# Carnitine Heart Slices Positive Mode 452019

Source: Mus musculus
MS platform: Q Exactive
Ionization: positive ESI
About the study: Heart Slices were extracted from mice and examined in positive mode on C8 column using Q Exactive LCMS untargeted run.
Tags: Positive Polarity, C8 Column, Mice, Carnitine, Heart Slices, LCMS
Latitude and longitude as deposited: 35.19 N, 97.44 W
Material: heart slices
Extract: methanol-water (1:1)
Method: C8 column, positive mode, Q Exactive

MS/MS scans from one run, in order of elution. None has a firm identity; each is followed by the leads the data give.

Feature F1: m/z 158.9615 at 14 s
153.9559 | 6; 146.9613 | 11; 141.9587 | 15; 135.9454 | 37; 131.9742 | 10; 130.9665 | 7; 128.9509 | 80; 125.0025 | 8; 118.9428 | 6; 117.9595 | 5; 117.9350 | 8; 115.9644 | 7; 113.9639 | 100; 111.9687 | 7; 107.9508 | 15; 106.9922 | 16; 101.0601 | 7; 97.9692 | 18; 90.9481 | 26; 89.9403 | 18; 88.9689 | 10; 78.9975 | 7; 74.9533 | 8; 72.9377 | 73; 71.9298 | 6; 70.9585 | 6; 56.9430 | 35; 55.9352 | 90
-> Likely inorganic or metal-containing ion.

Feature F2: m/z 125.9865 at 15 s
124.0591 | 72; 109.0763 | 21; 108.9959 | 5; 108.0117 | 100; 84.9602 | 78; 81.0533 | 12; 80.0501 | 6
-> No formula scored well. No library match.

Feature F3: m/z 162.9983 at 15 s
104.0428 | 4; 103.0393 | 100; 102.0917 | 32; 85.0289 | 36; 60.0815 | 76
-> Likely inorganic or metal-containing ion. A better scan would help confirm this.

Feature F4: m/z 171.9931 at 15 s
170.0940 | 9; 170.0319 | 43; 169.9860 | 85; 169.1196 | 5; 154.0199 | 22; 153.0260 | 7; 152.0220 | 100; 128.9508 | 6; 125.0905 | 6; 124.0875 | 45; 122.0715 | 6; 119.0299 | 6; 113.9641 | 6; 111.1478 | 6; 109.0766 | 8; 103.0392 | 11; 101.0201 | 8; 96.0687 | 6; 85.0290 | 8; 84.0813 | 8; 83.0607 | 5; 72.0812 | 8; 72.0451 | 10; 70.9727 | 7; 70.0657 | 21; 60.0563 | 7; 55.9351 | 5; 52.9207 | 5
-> Likely inorganic or metal-containing ion. A better scan would help confirm this.

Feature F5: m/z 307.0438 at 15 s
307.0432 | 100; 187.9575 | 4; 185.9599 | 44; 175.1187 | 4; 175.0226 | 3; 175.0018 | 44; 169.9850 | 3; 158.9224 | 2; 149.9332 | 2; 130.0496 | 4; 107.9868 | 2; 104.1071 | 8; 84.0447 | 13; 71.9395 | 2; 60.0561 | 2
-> Likely Inosine, O=c1nc[nH]c2c1ncn2C1OC(CO)C(O)C1O (C10H12N4O5, [M+K]+). Class: Purine nucleosides. Another ion of the same compound would help confirm this.
Annotated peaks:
- 84.0447 C4H6NO+
- 130.0496 C5H8NO3+
- 169.9850 C4H5KNO4+
- 175.0018 C5H4KN4O+
- 307.0432 precursor

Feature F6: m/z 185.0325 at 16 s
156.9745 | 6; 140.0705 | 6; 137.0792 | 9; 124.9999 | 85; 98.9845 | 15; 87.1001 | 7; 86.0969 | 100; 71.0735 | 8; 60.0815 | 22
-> Best ion formula, uncertain: C5H10KN2O3+. Another ion of the same compound would help confirm this.
Annotated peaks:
- 60.0815 C3H10N+
- 98.9845 C2H4KO2+ (C3H6N2O lost)
- 124.9999 C4H6KO2+ (CH4N2O lost)

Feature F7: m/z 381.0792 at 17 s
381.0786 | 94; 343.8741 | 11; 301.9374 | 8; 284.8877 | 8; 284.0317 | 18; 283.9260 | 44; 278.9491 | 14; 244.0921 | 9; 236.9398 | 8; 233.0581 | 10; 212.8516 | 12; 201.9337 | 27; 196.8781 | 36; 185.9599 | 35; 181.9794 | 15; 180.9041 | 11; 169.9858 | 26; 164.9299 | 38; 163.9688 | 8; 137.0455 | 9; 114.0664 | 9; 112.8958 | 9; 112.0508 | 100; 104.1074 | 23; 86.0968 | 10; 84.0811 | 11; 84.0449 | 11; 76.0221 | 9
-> Likely inorganic or metal-containing ion. A better scan would help confirm this.

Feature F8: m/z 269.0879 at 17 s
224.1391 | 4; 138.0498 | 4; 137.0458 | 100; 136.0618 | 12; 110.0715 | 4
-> Likely Inosine, O=c1nc[nH]c2c1ncn2C1OC(CO)C(O)C1O (C10H12N4O5, [M+H]+). Class: Purine nucleosides.
Annotated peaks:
- 110.0715 C5H8N3+
- 137.0458 C5H5N4O+
Structure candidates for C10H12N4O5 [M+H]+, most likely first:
- Inosine, O=c1nc[nH]c2c1ncn2C1OC(CO)C(O)C1O (90%)
- something else (10%)

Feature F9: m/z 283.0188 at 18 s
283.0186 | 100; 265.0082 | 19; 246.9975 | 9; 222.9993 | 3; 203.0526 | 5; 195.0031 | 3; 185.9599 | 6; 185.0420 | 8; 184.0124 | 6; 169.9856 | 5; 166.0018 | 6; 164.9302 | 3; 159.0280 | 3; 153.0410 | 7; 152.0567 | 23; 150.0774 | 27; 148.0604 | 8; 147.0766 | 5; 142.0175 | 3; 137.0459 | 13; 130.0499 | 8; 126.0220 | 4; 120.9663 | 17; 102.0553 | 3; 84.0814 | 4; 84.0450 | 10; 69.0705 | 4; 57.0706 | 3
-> Losses from the precursor: H2O to 265.0082, HPO3 to 203.0526, H3PO4 to 185.0420, C6H10O5 to 120.9663. Low-mass fragments fit 69.0705 C5H9+, 57.0706 C4H9+. No formula scored well. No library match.

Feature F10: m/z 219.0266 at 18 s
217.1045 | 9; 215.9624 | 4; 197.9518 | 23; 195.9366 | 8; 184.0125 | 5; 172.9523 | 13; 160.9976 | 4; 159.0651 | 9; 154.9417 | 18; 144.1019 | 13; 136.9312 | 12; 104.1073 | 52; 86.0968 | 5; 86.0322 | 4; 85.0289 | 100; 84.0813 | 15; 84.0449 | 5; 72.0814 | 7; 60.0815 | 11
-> Low-mass fragments fit 85.0289 C4H5O2+, 84.0449 C4H6NO+. Often a marker: 85.0289 (the acylcarnitine marker); isomers are possible. No formula scored well. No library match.

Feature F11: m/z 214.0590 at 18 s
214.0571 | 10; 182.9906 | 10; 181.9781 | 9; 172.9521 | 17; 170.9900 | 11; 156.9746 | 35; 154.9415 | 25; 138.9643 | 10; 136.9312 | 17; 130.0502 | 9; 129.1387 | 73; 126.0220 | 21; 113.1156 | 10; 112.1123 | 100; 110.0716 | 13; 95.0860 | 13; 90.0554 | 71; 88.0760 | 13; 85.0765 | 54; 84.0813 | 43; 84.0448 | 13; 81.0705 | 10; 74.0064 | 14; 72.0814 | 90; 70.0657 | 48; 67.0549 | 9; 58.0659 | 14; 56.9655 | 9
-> Best ion formula, uncertain: C6H13KN3O3+. The call may need more than this one scan.
Annotated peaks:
- 58.0659 C3H8N+
- 67.0549 C5H7+
- 70.0657 C4H8N+
- 72.0814 C4H10N+
- 84.0448 C4H6NO+
- 84.0813 C5H10N+
- 85.0765 C4H9N2+
- 88.0760 C4H10NO+
- 90.0554 C3H8NO2+
- 110.0716 C5H8N3+
- 130.0502 C5H8NO3+ (CH5KN2 lost)
- 214.0571 precursor

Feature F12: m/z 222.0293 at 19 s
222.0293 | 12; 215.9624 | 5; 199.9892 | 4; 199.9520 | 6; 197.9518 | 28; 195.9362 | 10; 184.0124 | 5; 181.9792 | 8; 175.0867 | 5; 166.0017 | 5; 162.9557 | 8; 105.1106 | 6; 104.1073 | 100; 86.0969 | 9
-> Likely Phosphocholine, C[N+](C)(C)CCOP(=O)([O-])O (C5H14NO4P, [M+K]+).
Annotated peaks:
- 86.0969 C5H12N+
- 104.1073 C5H14NO+ choline
- 162.9557 C2H5KO4P+ (C3H9N lost)
- 222.0293 precursor
Structure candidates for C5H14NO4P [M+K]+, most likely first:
- Phosphocholine, C[N+](C)(C)CCOP(=O)([O-])O (77%)
- something else (23%)

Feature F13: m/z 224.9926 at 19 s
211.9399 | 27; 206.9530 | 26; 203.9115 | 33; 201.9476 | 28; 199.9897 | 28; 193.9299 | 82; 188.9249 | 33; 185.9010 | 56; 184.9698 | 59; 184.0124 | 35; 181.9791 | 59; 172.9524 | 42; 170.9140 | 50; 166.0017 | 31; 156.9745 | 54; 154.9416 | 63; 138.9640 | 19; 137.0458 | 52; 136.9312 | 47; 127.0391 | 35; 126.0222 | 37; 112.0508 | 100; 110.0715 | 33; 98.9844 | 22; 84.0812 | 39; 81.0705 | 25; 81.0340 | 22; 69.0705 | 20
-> Likely inorganic or metal-containing ion.

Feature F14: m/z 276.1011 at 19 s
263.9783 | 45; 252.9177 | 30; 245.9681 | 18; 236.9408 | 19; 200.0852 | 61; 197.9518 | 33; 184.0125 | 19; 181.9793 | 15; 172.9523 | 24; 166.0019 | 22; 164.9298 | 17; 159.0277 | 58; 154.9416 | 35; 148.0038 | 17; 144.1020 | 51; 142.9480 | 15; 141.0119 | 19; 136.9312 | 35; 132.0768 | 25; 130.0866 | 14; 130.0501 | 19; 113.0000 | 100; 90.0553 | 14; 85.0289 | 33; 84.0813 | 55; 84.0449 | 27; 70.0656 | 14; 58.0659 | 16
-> Low-mass fragments fit 130.0866 C6H12NO2+, 130.0501 C5H8NO3+, 90.0553 C3H8NO2+, 85.0289 C4H5O2+, 84.0813 C5H10N+, 84.0449 C4H6NO+, 70.0656 C4H8N+, 58.0659 C3H8N+. Often a marker: 84.0813 (lysine or pipecolate immonium), 84.0449 (glutamate or glutamine fragment); isomers are possible. No formula scored well. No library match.

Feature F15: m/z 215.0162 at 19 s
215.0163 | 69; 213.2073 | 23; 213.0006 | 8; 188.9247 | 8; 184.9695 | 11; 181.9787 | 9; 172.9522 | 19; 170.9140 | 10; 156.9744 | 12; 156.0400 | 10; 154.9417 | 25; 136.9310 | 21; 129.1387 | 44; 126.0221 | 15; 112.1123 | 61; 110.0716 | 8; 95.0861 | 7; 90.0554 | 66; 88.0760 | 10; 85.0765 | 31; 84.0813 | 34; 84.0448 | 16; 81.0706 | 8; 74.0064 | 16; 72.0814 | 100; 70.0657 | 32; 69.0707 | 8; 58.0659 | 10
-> No formula scored well. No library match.

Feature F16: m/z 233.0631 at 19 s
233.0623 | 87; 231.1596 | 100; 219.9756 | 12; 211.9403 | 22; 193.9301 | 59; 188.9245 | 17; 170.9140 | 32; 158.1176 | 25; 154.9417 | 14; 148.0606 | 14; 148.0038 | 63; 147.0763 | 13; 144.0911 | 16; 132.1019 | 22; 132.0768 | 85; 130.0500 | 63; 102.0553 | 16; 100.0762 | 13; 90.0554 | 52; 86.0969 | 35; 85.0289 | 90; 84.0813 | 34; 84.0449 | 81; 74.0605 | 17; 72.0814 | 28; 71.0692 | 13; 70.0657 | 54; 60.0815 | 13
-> Low-mass fragments fit 130.0500 C5H8NO3+, 102.0553 C4H8NO2+, 90.0554 C3H8NO2+, 84.0449 C4H6NO+, 74.0605 C3H8NO+. Often a marker: 84.0449 (glutamate or glutamine fragment); isomers are possible. No formula scored well. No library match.

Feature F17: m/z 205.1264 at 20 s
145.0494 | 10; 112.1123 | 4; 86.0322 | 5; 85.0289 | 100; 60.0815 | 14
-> [M]+ of C9H18NO4; a weak lead is Acetylcarnitine, CC(=O)OC(CC(=O)O)C[N+](C)(C)C or something close to it. The selected precursor is its M+1 isotope peak.

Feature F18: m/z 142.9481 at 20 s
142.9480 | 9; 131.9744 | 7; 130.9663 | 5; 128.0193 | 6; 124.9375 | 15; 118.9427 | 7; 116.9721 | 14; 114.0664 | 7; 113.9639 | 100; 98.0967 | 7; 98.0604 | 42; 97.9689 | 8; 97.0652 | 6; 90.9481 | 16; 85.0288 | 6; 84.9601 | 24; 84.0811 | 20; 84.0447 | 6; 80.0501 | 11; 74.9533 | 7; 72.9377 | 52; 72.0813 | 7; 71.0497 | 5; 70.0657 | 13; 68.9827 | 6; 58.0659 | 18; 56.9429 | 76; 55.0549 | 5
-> Reads as iron adduct ion (FeC3H5NS+).

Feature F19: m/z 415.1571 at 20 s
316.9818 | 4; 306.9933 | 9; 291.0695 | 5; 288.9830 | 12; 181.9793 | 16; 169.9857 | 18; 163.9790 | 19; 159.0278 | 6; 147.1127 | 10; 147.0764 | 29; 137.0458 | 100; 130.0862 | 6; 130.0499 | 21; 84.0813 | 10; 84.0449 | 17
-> Low-mass fragments fit 147.1127 C6H15N2O2+, 147.0764 C5H11N2O3+, 130.0499 C5H8NO3+, 84.0813 C5H10N+, 84.0449 C4H6NO+. Often a marker: 84.0449 (glutamate or glutamine fragment); isomers are possible. No formula scored well. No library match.
